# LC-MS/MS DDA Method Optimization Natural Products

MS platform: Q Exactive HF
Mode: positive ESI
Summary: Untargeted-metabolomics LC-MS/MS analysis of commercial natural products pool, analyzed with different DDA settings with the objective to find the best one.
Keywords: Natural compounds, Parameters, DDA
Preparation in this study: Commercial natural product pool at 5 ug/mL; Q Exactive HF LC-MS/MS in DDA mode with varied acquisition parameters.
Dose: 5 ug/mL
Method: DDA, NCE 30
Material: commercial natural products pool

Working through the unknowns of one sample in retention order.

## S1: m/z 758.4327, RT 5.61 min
strong (>30%): 109.0652 [C7H9O+] 174.1129 [C8H16NO3+]
medium (5-30%): 83.0497 [C5H7O+] 95.0498 [C6H7O+] 156.1022 [C8H14NO2+] 160.0969 [C7H14NO3+] 113.0604 [C6H9O2+]
weak (<5%): 201.1114 [C10H17O4+] 114.0919 98.0971 57.0343 88.0761 125.1633 656.7282 197.8705 146.9871 69.0343
Annotation: Tentatively Leucomycin A7, CCC(=O)OC1C(C)OC(OC2C(C)OC(OC3C(CC=O)CC(C)C(O)C=CC=CCC(C)OC(=O)CC(O)C3OC)C(O)C2N(C)C)CC1(C)O (C38H63NO14, [M+H]+). Confidence 0.67.
Possible structures for C38H63NO14 [M+H]+ (probability): Leucomycin A7, CCC(=O)OC1C(C)OC(OC2C(C)OC(OC3C(CC=O)CC(C)C(O)C=CC=CCC(C)OC(=O)CC(O)C3OC)C(O)C2N(C)C)CC1(C)O (67%); none of these (33%)

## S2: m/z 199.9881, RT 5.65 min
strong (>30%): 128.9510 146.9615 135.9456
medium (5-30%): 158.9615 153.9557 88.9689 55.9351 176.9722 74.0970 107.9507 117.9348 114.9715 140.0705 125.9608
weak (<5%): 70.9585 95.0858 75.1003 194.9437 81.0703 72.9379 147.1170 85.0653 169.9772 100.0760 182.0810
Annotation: Reads as inorganic or metal-containing ion. Confidence 0.80.

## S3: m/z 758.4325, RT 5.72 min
strong (>30%): 95.0496 [C6H7O+] 174.1126 [C8H16NO3+] 109.0652 [C7H9O+]
medium (5-30%): 156.1015 [C8H14NO2+] 219.0518 160.0964 [C7H14NO3+] 201.1114 [C10H17O4+] 83.0497 [C5H7O+] 98.0970 [C6H12N+] 569.6199 227.0608 250.7470
weak (<5%): 100.0754 [C5H10NO+] 163.1278 67.0558
Annotation: Tentatively Leucomycin A7, CCC(=O)OC1C(C)OC(OC2C(C)OC(OC3C(CC=O)CC(C)C(O)C=CC=CCC(C)OC(=O)CC(O)C3OC)C(O)C2N(C)C)CC1(C)O (C38H63NO14, [M+H]+). Confidence 0.52.
Possible structures for C38H63NO14 [M+H]+ (probability): Leucomycin A7, CCC(=O)OC1C(C)OC(OC2C(C)OC(OC3C(CC=O)CC(C)C(O)C=CC=CCC(C)OC(=O)CC(O)C3OC)C(O)C2N(C)C)CC1(C)O (52%); CCC(=O)OC1CC(=O)OC(C)CC=CC=CC(O)C(C)CC(CC=O)C(OC2OC(C)C(OC3CC(C)(O)C(O)C(C)O3)C(N(C)C)C2O)C1OC (5%); none of these (43%)

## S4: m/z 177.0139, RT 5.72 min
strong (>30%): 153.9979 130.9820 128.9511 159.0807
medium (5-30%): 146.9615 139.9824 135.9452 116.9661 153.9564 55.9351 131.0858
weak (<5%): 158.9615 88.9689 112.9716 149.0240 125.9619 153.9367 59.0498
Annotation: Reads as inorganic or metal-containing ion. Confidence 0.80.

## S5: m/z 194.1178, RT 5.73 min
strong (>30%): 194.1177 [C11H16NO2+ precursor] 135.0442 [C8H7O2+ (C3H9N lost)]
medium (5-30%): 58.0659 [C3H8N+] 170.9735 141.9706 170.9972
weak (<5%): 154.9213 83.8885 98.0598 [C5H8NO+ (C6H8O lost)]
Annotation: Tentatively (4-carboxyphenyl)methyl-trimethylazanium, C[N+](C)(C)Cc1ccc(C(=O)O)cc1 (C11H16NO2, [M]+). Confidence 0.54.
Possible structures for C11H16NO2 [M]+ (probability): (4-carboxyphenyl)methyl-trimethylazanium, C[N+](C)(C)Cc1ccc(C(=O)O)cc1 (54%); (3-carboxyphenyl)methyl-trimethylazanium, C[N+](C)(C)Cc1cccc(C(=O)O)c1 (6%); none of these (40%)

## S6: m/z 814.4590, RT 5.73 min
strong (>30%): 127.0755 [C7H11O2+] 83.0497 [C5H7O+] 174.1128 [C8H16NO3+]
medium (5-30%): 101.0603 [C5H9O2+] 109.0650 [C7H9O+]
weak (<5%): 210.8698 327.7653 531.8260 195.9742 145.0866 [C7H13O3+] 166.7990 695.8138
Annotation: Likely midecamycin, CCC(=O)OC1CC(=O)OC(C)CC=CC=CC(O)C(C)CC(CC=O)C(OC2OC(C)C(OC3CC(C)(O)C(OC(=O)CC)C(C)O3)C(N(C)C)C2O)C1OC (C41H67NO15, [M+H]+). Confidence 0.89.
Possible structures for C41H67NO15 [M+H]+ (probability): midecamycin, CCC(=O)OC1CC(=O)OC(C)CC=CC=CC(O)C(C)CC(CC=O)C(OC2OC(C)C(OC3CC(C)(O)C(OC(=O)CC)C(C)O3)C(N(C)C)C2O)C1OC (89%); none of these (11%)

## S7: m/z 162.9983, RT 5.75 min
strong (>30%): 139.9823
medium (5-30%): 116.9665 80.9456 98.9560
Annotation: Reads as inorganic or metal-containing ion. Confidence 0.80.

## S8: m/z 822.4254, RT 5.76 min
strong (>30%): 822.4244 [C40H65NNaO15+ precursor]
medium (5-30%): 604.3130 [C32H46NO10+] 622.3237 [C32H48NO11+] 449.2120 [C31H29O3+] 222.7937 777.3665 [C38H58NaO15+ (C2H7N lost)] 762.3977 431.1998 752.9032
Annotation: Tentatively Leucomycin A6, CCC(=O)OC1C(C)OC(OC2C(C)OC(OC3C(CC=O)CC(C)C(O)C=CC=CCC(C)OC(=O)CC(OC(C)=O)C3OC)C(O)C2N(C)C)CC1(C)O or a related isomer (C40H65NO15, [M+Na]+). A better scan would help confirm this. Confidence 0.52.
Possible structures for C40H65NO15 [M+Na]+ (probability): Leucomycin A6, CCC(=O)OC1C(C)OC(OC2C(C)OC(OC3C(CC=O)CC(C)C(O)C=CC=CCC(C)OC(=O)CC(OC(C)=O)C3OC)C(O)C2N(C)C)CC1(C)O (34%); CCC(=O)OC1(C)CC(OC2C(C)OC(OC3C(CC=O)CC(C)C(O)C=CC=CCC(C)OC(=O)CC(OC(C)=O)C3OC)C(O)C2N(C)C)OC(C)C1O (7%); none of these (59%)

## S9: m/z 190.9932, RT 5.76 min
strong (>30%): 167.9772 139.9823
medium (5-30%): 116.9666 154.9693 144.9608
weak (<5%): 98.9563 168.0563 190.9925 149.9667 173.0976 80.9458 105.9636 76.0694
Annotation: Reads as inorganic or metal-containing ion. Confidence 0.80.

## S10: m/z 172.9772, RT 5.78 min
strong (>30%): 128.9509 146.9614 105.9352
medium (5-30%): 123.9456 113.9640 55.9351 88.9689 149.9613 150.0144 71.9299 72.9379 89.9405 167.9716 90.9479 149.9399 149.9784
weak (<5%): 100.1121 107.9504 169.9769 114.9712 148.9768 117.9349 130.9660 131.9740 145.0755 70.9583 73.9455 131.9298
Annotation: Reads as inorganic or metal-containing ion. Confidence 0.80.

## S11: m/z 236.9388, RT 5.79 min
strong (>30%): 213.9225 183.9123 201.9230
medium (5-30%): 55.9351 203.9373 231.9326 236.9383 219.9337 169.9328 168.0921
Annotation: Reads as inorganic or metal-containing ion. Confidence 0.80.

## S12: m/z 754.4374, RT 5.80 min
strong (>30%): 109.0652 [C7H9O+] 174.1125 [C8H16NO3+]
medium (5-30%): 83.0497 [C5H7O+] 215.1280 [C11H19O4+] 71.0499 [C4H7O+] 156.1019 [C8H14NO2+]
weak (<5%): 116.0708 [C5H10NO2+] 88.0763 [C4H10NO+] 132.1031 171.1037 449.3520 250.1550
Annotation: Likely formula C39H63NO13 ([M+H]+, ion C39H64NO13+). Confidence 0.90.
Possible structures (probability): Leucomycin A5, CCCC(=O)OC1C(C)OC(OC2C(C)OC(OC3C(CC=O)CC(C)C(O)C=CC=CCC(C)OC(=O)CC(O)C3OC)C(O)C2N(C)C)CC1(C)O as [M+H-H2O]+ (7%); CCCC(=O)OC1C(C)OC(OC2C(C)OC(OC3C(CC=O)CC(C)=CC=CC=CCC(C)OC(=O)CC(O)C3OC)C(O)C2N(C)C)CC1(C)O as [M+H]+ (in silico) (5%); none of these (88%)

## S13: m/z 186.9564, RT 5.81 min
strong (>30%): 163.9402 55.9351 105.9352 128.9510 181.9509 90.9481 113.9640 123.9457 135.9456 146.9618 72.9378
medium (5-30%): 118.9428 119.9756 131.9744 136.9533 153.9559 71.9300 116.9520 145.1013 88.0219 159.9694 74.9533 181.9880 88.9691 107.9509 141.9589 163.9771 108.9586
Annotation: Reads as inorganic or metal-containing ion. Confidence 0.80.

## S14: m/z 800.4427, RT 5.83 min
strong (>30%): 109.0652 [C7H9O+] 160.0969 [C7H14NO3+]
medium (5-30%): 174.1131 [C8H16NO3+] 83.0497 [C5H7O+] 186.1122 [C9H16NO3+]
weak (<5%): 142.0863 [C7H12NO2+] 98.0608 [C5H8NO+] 215.1267 156.1020 157.1023 428.8499 434.7075 74.0607 416.0141
Annotation: Tentatively CCC(=O)OC1CC(=O)OC(C)CC=CC=CC(O)C(C)CC(CC=O)C(OC2OC(C)C(OC3CC(C)(O)C(OC(C)=O)C(C)O3)C(N(C)C)C2O)C1OC or a related isomer (C40H65NO15, [M+H]+). Class: Carboxylic acids and derivatives. Confidence 0.53.

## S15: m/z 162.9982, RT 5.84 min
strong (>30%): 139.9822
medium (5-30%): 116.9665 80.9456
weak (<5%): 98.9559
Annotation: Reads as inorganic or metal-containing ion. Confidence 0.80.
